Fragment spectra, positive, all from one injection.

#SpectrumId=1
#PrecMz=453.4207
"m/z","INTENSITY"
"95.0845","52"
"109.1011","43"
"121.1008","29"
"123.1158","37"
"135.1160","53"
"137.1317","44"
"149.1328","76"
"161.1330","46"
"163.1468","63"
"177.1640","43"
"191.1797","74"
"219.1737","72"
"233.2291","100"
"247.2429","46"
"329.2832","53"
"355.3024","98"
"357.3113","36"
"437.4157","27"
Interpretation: Formula: undetermined. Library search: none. Retention 1132 s.

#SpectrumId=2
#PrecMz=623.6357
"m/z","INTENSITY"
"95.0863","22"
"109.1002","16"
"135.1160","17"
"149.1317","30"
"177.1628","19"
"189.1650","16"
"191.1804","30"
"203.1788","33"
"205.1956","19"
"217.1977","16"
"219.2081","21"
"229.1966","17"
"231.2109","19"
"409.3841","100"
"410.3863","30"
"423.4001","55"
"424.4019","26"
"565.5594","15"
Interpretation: By mass alone: 95.0863 C7H11+. Formula: undetermined. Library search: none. Retention 1196 s.

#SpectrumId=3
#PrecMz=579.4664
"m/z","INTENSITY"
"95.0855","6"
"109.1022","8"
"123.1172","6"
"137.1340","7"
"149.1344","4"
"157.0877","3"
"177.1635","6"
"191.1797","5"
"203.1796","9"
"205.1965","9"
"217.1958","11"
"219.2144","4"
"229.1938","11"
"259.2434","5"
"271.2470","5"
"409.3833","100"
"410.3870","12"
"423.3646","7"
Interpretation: By mass alone: 109.1022 C8H13+. Formula: undetermined. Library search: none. Retention 1121 s.

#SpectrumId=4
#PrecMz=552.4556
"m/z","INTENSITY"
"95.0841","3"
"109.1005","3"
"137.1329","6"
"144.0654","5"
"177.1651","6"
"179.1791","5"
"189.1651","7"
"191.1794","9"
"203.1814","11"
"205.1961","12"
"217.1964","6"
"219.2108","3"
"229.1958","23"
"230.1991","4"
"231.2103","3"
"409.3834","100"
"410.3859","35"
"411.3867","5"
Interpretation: Formula candidates: C40H58N+ (score 0.49, explains 93%); C33H62NO5+ (score 0.10, explains 97%). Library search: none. Retention 1106 s.

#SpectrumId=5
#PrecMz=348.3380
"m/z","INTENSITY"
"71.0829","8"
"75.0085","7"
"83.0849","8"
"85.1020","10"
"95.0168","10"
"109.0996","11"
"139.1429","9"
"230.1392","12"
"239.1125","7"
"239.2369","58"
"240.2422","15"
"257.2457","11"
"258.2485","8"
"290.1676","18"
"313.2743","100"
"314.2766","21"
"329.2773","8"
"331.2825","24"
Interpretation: By mass alone: 85.1020 C6H13+, 83.0849 C6H11+, 75.0085 C2H3O3+. Formula: undetermined. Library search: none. Retention 1099 s.

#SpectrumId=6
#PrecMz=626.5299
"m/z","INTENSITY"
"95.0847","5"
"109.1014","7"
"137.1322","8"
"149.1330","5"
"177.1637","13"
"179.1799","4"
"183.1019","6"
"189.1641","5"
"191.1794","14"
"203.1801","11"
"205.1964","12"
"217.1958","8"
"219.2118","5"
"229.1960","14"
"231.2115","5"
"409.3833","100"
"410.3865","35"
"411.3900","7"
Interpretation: Formula candidates: C44H68NO+ (score 0.22, explains 100%). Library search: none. Retention 1096 s.

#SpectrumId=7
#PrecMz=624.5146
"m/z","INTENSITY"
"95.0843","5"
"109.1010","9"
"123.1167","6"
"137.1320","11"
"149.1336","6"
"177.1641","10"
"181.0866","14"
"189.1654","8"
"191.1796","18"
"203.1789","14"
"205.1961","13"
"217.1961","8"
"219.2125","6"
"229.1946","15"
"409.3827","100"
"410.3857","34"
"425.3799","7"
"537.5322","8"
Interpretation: Formula candidates: C44H66NO+ (score 0.16, explains 96%). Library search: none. Retention 1105 s.

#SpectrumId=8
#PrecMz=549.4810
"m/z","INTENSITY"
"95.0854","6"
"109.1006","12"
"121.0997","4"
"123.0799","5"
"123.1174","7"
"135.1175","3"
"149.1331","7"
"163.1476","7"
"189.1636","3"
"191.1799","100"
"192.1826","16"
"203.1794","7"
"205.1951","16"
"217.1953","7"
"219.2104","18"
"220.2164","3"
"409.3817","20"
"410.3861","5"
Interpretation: Formula: undetermined. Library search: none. Retention 1140 s.

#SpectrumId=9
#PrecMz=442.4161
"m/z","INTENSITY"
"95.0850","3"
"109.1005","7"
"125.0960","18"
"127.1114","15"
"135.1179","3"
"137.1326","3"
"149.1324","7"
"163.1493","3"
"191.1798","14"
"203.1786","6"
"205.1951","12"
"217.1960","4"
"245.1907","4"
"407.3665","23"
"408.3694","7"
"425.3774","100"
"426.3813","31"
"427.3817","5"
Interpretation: Formula candidates: C29H52N3+ (score 0.17, explains 85%). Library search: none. Retention 1094 s.

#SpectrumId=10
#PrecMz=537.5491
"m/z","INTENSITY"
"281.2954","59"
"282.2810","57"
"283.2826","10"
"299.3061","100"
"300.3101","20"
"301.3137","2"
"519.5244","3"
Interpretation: Formula candidates: C33H69N4O+ (score 0.13, explains 92%). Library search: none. Retention 1103 s.

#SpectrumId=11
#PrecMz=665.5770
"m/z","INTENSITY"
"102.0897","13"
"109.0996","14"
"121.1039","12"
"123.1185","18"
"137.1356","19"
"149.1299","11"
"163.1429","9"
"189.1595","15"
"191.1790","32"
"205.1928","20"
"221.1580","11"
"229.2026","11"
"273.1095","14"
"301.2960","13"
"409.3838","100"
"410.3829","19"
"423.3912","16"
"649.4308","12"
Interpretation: Formula: undetermined. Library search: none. Retention 1140 s.

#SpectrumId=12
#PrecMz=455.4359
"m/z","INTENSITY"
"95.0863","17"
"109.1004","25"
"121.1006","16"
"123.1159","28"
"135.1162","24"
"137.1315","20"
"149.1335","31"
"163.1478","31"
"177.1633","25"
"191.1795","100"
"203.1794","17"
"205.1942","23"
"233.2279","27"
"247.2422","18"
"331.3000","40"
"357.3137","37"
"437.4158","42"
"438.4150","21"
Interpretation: By mass alone: 95.0863 C7H11+. Formula: undetermined. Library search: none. Retention 1126 s.

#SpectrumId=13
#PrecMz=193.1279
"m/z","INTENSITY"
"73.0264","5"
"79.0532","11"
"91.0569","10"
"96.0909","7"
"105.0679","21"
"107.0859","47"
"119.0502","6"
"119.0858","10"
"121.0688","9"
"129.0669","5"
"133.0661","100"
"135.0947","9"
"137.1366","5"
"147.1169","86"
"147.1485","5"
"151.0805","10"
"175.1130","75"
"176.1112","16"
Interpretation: Neutral losses: C3H6 to 151.0805. Formula: undetermined. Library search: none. Retention 1123 s.

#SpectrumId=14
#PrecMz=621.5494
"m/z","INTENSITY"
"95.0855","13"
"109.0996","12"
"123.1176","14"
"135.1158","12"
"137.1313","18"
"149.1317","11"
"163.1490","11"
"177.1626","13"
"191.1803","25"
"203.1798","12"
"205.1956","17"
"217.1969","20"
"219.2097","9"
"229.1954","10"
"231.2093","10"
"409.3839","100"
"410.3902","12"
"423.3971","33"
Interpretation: Formula: undetermined. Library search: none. Retention 1091 s.

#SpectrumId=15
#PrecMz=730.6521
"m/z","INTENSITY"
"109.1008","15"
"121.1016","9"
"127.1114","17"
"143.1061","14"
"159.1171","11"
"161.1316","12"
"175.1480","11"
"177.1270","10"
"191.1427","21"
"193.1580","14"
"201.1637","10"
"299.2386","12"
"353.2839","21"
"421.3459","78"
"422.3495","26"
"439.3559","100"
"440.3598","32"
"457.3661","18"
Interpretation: Formula candidates: C50H84NO2+ (score 0.27, explains 100%). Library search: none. Retention 1138 s.

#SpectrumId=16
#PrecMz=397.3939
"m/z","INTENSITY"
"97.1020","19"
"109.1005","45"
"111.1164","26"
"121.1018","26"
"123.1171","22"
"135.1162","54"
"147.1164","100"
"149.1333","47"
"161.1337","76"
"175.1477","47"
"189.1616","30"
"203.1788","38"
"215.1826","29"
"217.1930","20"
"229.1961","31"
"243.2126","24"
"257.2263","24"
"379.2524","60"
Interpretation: By mass alone: 111.1164 C8H15+, 97.1020 C7H13+. Formula: undetermined. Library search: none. Retention 1153 s.

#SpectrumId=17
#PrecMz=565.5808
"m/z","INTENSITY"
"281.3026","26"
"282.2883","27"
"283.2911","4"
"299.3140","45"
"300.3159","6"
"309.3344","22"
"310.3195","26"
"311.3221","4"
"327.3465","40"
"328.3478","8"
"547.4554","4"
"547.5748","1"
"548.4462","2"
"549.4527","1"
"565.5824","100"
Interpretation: Formula candidates: C35H73N4O+ (score 0.08, explains 57%). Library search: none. Retention 1199 s.

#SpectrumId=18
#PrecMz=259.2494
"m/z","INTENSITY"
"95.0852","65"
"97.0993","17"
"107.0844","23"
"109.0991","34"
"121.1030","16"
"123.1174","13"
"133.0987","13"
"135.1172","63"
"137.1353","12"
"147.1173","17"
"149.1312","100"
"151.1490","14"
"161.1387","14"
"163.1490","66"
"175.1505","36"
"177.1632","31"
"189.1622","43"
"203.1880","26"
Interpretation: By mass alone: 161.1387 C6H17N4O+. Formula: undetermined. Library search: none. Retention 1113 s.

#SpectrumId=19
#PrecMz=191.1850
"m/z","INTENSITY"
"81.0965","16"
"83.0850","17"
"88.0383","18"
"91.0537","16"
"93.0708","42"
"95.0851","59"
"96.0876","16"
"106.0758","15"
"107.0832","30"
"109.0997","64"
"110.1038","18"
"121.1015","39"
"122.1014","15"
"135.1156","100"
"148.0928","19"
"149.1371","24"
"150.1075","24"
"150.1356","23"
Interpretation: Formula: undetermined. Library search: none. Retention 1179 s.

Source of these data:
Organism or sample type: Euphorbia globosa
MS platform: Maxis II q-TOF
Preparation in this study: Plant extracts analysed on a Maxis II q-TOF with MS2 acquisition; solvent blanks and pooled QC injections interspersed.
Title: Various plant parts
